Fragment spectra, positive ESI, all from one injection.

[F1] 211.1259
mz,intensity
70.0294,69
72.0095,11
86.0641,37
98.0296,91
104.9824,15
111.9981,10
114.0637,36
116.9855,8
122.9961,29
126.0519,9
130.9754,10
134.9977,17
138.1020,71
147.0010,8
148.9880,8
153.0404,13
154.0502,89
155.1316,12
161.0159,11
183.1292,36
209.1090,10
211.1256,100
No annotation. Retention 9.8 min.

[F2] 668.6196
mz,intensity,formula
120.9388,3,
283.2501,100,
284.2549,16,
309.2667,7,
310.2713,4,
311.2812,86,
312.2861,19,
495.4392,10,C31H59O4+
622.0290,3,
666.6109,3,
668.6234,24,C41H82NO5+ (precursor)
Ion formula probably C41H82NO5+. The call may need more than this one scan. Retention 6.7 min.

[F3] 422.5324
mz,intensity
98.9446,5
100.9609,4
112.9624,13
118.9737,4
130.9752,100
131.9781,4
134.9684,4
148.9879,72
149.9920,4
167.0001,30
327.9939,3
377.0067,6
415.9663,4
Likely inorganic or metal-containing ion. Retention 9.7 min.

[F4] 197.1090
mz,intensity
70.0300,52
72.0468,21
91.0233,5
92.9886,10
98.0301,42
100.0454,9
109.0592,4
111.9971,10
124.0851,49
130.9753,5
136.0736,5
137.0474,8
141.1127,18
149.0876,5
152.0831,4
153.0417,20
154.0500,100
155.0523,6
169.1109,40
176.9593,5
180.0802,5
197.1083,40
Likely inorganic or metal-containing ion. A better scan would help confirm this. Retention 9.8 min.

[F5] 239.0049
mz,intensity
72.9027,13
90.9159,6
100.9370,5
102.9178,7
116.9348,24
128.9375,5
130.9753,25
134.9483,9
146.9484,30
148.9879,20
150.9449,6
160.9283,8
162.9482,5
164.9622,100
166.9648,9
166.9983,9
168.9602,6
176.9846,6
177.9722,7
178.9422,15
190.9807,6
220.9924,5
Likely inorganic or metal-containing ion. Retention 9.8 min.

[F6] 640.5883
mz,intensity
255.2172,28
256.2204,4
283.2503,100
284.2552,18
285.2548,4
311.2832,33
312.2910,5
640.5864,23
Ion formula probably C39H78NO5+. Retention 6.6 min.

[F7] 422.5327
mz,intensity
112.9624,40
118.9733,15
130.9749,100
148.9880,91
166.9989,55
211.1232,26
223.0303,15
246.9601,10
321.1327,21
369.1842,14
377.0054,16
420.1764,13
Likely inorganic or metal-containing ion. Retention 5.3 min.

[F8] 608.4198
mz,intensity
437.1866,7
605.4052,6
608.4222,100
Ion formula probably C31H64NO6P2+. A better scan would help confirm this. Retention 7.9 min.

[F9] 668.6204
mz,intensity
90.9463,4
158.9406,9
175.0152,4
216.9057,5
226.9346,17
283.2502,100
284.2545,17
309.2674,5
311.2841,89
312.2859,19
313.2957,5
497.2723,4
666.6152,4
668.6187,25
Ion formula probably C41H82NO5+. The call may need more than this one scan. Retention 8.5 min.

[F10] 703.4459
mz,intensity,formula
158.9399,7,
226.9348,15,
383.1335,9,
439.2003,12,C24H33NaO4P+
495.2628,100,C28H41NaO4P+
496.2708,9,
551.3246,96,C32H49NaO4P+
552.3270,6,
607.3938,100,
663.4599,55,
664.4551,6,
701.4120,19,
Ion formula probably C42H65NaO5P+. Retention 8.5 min.

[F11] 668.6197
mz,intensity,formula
283.2500,100,
284.2567,23,
285.2526,5,
309.2691,13,
311.2822,85,
312.2872,13,
313.2892,5,
495.4413,14,C31H59O4+
496.4363,6,C30H58NO4+
668.6169,32,C41H82NO5+ (precursor)
Ion formula probably C41H82NO5+. The call may need more than this one scan. Retention 6.1 min.

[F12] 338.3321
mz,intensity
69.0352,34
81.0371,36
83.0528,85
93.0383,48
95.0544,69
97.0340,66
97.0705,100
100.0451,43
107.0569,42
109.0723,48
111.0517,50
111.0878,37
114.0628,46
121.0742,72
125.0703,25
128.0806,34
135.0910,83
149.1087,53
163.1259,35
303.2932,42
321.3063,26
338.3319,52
No annotation. Retention 6.8 min.

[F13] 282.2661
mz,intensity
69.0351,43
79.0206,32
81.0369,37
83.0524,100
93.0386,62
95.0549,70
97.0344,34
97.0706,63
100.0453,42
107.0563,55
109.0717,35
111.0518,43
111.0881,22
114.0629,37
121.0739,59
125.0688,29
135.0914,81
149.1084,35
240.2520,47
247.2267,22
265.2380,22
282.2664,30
Precursor loses NH3 to 265.2380. Retention 6.0 min.

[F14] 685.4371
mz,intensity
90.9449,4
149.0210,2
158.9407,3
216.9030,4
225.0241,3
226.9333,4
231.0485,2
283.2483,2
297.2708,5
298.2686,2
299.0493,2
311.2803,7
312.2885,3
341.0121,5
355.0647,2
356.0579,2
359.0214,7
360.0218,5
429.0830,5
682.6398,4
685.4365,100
The ion is C42H63NaO4P+. This ion alone may not settle the call. Retention 8.9 min.

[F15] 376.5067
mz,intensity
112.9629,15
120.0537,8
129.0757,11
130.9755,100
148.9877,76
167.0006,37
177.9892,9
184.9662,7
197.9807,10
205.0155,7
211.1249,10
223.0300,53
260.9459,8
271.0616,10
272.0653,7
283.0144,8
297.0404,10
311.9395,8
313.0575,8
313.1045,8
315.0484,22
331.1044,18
Likely inorganic or metal-containing ion. A better scan would help confirm this. Retention 9.6 min.

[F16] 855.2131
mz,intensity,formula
73.0127,4,
223.0465,12,
225.0385,4,C10H9O6+
282.0340,3,
284.9960,5,
299.0449,7,
300.0500,7,
301.0465,5,C17H10NaO4+
303.0105,4,C12H8NaO8+
355.0602,39,
356.0633,16,
357.0587,31,C16H14NaO8+
358.0563,6,
359.0215,11,C11H12NaO12+
360.0205,7,
361.0169,8,C14H10NaO10+
371.0889,5,C21H16NaO5+
373.0890,10,C17H18NaO8+
375.0679,3,C16H16NaO9+
429.0804,7,
431.0775,4,C24H15O8+
855.2110,100,C42H40NaO18+ (precursor)
Ion formula probably C42H40NaO18+. A better scan would help confirm this. Retention 7.6 min.

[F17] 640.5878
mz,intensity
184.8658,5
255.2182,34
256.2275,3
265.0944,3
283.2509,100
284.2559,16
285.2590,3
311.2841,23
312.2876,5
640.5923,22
Ion formula probably C39H78NO5+. Retention 7.0 min.

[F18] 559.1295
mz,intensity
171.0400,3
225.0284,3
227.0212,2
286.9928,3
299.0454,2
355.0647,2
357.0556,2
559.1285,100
Ion formula probably C26H25ClN6NaO3S+. A better scan would help confirm this. Retention 6.2 min.
Ranked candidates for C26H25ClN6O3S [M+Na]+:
- 0.08 N#CCCN(C1CCCC1)S(=O)(=O)c1ccc(Nc2ncc3c(n2)-c2ccc(Cl)cc2NC(=O)C3)cc1
- 0.03 [C-]#[N+]CCN(C1CCCC1)S(=O)(=O)c1ccc(Nc2ncc3c(n2)-c2ccc(Cl)cc2NC(=O)C3)cc1
- 0.89 none of these

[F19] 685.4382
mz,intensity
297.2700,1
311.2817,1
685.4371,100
Ion formula probably C42H63NaO4P+. This ion alone may not settle the call. Retention 8.3 min.

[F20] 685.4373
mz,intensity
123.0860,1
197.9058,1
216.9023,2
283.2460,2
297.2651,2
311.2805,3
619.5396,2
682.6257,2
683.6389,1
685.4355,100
The ion is C42H63NaO4P+. This ion alone may not settle the call. Retention 8.2 min.

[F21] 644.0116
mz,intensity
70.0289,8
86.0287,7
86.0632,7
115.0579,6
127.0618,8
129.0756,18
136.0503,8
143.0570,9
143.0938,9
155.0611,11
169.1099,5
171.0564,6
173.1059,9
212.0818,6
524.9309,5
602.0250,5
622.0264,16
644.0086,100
Likely inorganic or metal-containing ion. A better scan would help confirm this. Retention 9.6 min.

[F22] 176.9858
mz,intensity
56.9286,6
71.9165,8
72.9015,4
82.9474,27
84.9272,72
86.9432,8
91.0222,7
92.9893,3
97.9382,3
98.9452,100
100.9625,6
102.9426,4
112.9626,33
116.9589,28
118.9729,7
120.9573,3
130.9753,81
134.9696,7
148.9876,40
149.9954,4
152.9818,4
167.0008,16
Likely inorganic or metal-containing ion. Retention 9.5 min.

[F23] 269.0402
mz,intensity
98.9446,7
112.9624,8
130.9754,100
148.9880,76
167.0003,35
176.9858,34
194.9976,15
Likely inorganic or metal-containing ion. Retention 9.6 min.

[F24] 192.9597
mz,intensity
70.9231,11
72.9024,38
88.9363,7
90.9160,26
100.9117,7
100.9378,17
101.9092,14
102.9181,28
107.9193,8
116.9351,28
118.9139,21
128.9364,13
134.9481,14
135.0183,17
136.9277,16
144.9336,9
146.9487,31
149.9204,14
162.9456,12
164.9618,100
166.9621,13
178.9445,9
Likely inorganic or metal-containing ion. Retention 9.5 min.

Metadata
Study organism: Skin microbe isolates
Instrument: impact HD
Study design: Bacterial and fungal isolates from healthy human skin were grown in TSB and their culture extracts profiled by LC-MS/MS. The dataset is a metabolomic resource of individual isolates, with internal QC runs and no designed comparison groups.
Extract: SPE HLB, 100% MeOH elution
Setting: human skin isolate
Material: culture extract of skin isolate
Medium: TSB
Data set: Human Skin Microbiome Isolates
Accession: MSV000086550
